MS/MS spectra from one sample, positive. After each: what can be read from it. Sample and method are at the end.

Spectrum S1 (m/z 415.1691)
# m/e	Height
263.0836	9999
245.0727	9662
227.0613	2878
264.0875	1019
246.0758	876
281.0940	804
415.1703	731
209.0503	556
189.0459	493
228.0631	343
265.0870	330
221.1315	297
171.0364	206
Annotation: Best ion formula, uncertain: C30H23O2+. May be an in-source fragment. Some main peaks are unassigned, so the spectrum may be mixed. RT 212 s.

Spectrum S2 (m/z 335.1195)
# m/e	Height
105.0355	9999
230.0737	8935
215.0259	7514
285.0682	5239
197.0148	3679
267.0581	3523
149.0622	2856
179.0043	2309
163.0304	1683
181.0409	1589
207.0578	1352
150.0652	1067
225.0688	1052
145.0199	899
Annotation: Neutral losses: C5H8 to 267.0581. Formula candidates: C15H19N4O3S+ 0.14. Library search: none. RT 224 s.

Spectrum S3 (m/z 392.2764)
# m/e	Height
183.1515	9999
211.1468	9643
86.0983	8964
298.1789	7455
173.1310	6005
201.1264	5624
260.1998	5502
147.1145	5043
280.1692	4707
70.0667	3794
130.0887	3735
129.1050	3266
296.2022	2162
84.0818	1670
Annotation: By mass alone: 86.0983 C5H12N+, 84.0818 C5H10N+, 70.0667 C4H8N+. Possible markers: 86.0983 (leucine or isoleucine immonium), 84.0818 (lysine or pipecolate immonium), 70.0667 (proline immonium). Formula candidates: C18H38N3O6+ 0.10. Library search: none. RT 217 s.

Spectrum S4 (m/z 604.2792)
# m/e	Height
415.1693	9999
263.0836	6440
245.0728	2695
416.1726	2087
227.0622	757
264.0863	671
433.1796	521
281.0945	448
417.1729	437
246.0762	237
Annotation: Best ion formula, uncertain: C30H39N5NaO7+. Another ion of the same compound would help confirm this. RT 213 s.
Assigned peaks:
  245.0728 = C16H9N2O+

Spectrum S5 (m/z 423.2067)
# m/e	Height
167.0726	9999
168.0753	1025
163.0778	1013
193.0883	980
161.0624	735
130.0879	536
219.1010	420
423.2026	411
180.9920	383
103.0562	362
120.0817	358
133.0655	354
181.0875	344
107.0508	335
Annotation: Tentatively 5,5'-Dimethoxysecoisolariciresinol, COc1cc(CC(CO)C(CO)Cc2cc(OC)c(O)c(OC)c2)cc(OC)c1O (C22H30O8, [M+H]+). A better scan would help confirm this. RT 209 s.
Possible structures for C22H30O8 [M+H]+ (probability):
  5,5'-Dimethoxysecoisolariciresinol, COc1cc(CC(CO)C(CO)Cc2cc(OC)c(O)c(OC)c2)cc(OC)c1O: 0.51
  COc1cc(CC(O)C(O)CC(O)CCc2cc(OC)c(O)c(OC)c2)ccc1O: 0.03
  not listed: 0.46
Assigned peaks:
  163.0778 = C10H11O2+
  167.0726 = C9H11O3+
  193.0883 = C11H13O3+
  219.1010 = C13H15O3+
  423.2026 = C22H31O8+ (precursor)

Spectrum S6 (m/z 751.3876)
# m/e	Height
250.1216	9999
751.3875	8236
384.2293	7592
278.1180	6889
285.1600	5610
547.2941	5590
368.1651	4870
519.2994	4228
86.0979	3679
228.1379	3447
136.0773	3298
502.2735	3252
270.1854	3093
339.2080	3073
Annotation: Best ion formula, uncertain: C37H51N8O9+. A better scan would help confirm this. RT 222 s.
Assigned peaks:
  86.0979 = C5H12N+
  136.0773 = C8H10NO+
  751.3875 = C37H51N8O9+ (precursor)

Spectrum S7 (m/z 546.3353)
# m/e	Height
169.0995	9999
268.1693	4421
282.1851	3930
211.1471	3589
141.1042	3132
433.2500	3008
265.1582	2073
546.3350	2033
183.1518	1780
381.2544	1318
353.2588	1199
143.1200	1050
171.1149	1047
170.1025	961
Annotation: [M+H]+ of C28H43N5O6; a weak lead is CCC(C)C(N)C(=O)N1CCCC1C(=O)NC(C)C(=O)NC(C(=O)NC(Cc1ccccc1)C(=O)O)C(C)C or something close to it. RT 220 s.
Possible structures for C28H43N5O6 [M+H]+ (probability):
  CCC(C)C(N)C(=O)N1CCCC1C(=O)NC(C)C(=O)NC(C(=O)NC(Cc1ccccc1)C(=O)O)C(C)C: 0.41
  CC(C)CC(N)C(=O)N1CCCC1C(=O)NC(C)C(=O)NC(C(=O)NC(Cc1ccccc1)C(=O)O)C(C)C (in silico): 0.04
  not listed: 0.55
Assigned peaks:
  141.1042 = C7H13N2O+
  143.1200 = C7H15N2O+
  169.0995 = C8H13N2O2+
  171.1149 = C8H15N2O2+
  183.1518 = C10H19N2O+
  546.3350 = C28H44N5O6+ (precursor)

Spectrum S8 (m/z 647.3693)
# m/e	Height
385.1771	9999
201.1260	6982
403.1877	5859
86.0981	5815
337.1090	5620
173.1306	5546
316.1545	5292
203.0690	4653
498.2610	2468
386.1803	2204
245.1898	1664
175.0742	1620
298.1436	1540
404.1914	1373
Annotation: [M+H]+ of C28H50N6O11; a weak lead is CCC(C)C(NC(=O)C(CC(=O)O)NC(=O)C(N)CO)C(=O)NC(CO)C(=O)NC(CC(C)C)C(=O)NC(CC(C)C)C(=O)O or something close to it. RT 220 s.
Assigned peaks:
  86.0981 = C5H12N+
  173.1306 = C8H17N2O2+
  175.0742 = C7H7N6+
  201.1260 = C9H17N2O3+
  385.1771 = C16H25N4O7+
  403.1877 = C16H27N4O8+

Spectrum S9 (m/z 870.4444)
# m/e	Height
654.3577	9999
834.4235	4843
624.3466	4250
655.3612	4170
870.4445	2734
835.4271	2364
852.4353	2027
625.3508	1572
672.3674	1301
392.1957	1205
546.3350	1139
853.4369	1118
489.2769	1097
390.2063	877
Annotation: Neutral losses: H2O to 852.4353, 2 H2O to 834.4235, C12H20O10 to 546.3350. No formula scored well. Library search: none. RT 212 s.

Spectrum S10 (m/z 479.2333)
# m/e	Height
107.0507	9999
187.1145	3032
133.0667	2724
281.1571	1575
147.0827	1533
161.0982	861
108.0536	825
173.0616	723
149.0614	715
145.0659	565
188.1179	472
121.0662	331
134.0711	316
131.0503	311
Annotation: Likely formula C25H34O9 ([M+H]+, ion C25H35O9+). RT 217 s.
Possible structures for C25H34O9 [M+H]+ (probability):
  OCC1OC(OC(CCc2ccc(O)cc2)CC(O)CCc2ccc(O)cc2)C(O)C(O)C1O: 0.23
  not listed: 0.77
Assigned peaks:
  107.0507 = C7H7O+
  133.0667 = C9H9O+
  145.0659 = C10H9O+
  147.0827 = C10H11O+
  149.0614 = C9H9O2+
  161.0982 = C11H13O+
  173.0616 = C11H9O2+
  187.1145 = C13H15O+
  281.1571 = C19H21O2+

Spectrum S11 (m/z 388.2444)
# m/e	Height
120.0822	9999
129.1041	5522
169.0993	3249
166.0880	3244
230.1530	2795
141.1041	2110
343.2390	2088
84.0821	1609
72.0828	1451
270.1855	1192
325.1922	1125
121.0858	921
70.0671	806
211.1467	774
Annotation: By mass alone: 84.0821 C5H10N+, 72.0828 C4H10N+, 70.0671 C4H8N+. Possible markers: 84.0821 (lysine or pipecolate immonium). No formula scored well. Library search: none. RT 209 s.

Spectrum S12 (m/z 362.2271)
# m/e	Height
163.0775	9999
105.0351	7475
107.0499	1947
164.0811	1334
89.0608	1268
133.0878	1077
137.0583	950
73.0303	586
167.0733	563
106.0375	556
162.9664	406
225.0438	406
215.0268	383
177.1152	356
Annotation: By mass alone: 89.0608 C4H9O2+, 73.0303 C3H5O2+. No formula scored well. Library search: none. RT 216 s.

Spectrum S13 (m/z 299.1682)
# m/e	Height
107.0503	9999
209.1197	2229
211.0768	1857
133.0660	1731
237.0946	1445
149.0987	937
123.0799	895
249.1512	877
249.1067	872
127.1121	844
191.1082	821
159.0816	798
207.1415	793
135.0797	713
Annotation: The ion is C19H23O3+. A better scan would help confirm this. RT 218 s.
Possible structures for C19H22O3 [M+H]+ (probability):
  1,7-bis(4-hydroxyphenyl)heptan-3-one, O=C(CCCCc1ccc(O)cc1)CCc1ccc(O)cc1: 0.12
  Oc1ccc(CCC2CCCC(c3ccc(O)cc3)O2)cc1: 0.04
  not listed: 0.84
Assigned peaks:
  107.0503 = C7H7O+
  123.0799 = C8H11O+
  127.1121 = C8H15O+
  133.0660 = C9H9O+
  135.0797 = C9H11O+
  159.0816 = C11H11O+
  191.1082 = C12H15O2+
  209.1197 = C12H17O3+
  211.0768 = C14H11O2+
  237.0946 = C16H13O2+
  249.1512 = C15H21O3+

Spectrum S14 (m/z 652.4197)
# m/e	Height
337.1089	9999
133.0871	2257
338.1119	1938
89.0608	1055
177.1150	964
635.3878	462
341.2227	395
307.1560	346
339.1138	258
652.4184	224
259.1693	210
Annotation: Best ion formula, uncertain: C28H62NO15+. RT 208 s.

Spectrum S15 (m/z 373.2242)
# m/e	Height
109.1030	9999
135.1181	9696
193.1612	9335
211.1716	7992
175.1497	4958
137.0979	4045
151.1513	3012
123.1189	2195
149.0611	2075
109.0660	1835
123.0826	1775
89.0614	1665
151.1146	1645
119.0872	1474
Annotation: Likely formula C19H32O7 ([M+H]+, ion C19H33O7+). RT 215 s.
Possible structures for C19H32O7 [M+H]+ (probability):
  CC1=CC(=O)CC(C)(C)C1CCC(C)OC1OC(CO)C(O)C(O)C1O: 0.12
  not listed: 0.88
Assigned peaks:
  89.0614 = C4H9O2+
  109.0660 = C7H9O+
  109.1030 = C8H13+
  119.0872 = C9H11+
  123.0826 = C8H11O+
  123.1189 = C9H15+
  135.1181 = C10H15+
  137.0979 = C9H13O+
  149.0611 = C9H9O2+
  175.1497 = C13H19+
  193.1612 = C13H21O+
  211.1716 = C13H23O2+

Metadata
Species: Homo sapiens
Instrument: maXis
Preparation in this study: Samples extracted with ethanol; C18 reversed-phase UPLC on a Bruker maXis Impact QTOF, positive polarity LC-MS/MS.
Material: oral cavity swab
Clinical group: healthy late preterm infant
Method: C18 RP-UPLC maXis Impact positive mode
Tags: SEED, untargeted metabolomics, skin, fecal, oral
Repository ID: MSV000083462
